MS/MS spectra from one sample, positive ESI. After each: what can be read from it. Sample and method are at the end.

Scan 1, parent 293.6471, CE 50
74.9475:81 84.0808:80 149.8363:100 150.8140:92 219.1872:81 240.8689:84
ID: Likely inorganic or metal-containing ion. Estimated probability 0.65. Elutes at 3.3 min.

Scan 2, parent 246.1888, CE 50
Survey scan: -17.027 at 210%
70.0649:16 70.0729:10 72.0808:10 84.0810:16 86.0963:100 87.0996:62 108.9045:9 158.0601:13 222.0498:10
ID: [M+H]+ of C12H24N2O3; a weak lead is H-Leu-Ile-OH, CCC(C)C(NC(=O)C(N)CC(C)C)C(=O)O or something close to it. Likely class: Carboxylic acids and derivatives. What was isolated is the M+1 isotope of that ion. Estimated probability 0.54. Elutes at 3.8 min.

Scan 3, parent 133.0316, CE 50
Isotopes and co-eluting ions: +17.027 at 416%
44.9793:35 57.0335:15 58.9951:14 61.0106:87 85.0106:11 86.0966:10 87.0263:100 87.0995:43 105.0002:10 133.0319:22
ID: Likely formula C5H8O2S ([M+H]+, ion C5H9O2S+). Estimated probability 0.73. Elutes at 3.5 min.
Annotated peaks: m/z 44.9793 CHS+ loss of C4H8O2; m/z 57.0335 C3H5O+ loss of C2H4OS; m/z 58.9951 C2H3S+ loss of C3H6O2; m/z 61.0106 C2H5S+ loss of C3H4O2; m/z 85.0106 C4H5S+ loss of CH4O2; m/z 87.0263 C4H7S+ loss of CH2O2; m/z 105.0002 C3H5O2S+ loss of C2H4; m/z 133.0319 C5H9O2S+ (precursor)
Chance of each structure for C5H8O2S [M+H]+: 3-methylsulfanyloxolan-2-one, CSC1CCOC1=O, p=0.19; other, p=0.81

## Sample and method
Source: Escherichia coli
Instrument: Thermo Orbitrap Exploris 240
Dose: 4x MIC
Time: 4 h
Material: culture supernatant
Strain: clinical isolate
Dataset: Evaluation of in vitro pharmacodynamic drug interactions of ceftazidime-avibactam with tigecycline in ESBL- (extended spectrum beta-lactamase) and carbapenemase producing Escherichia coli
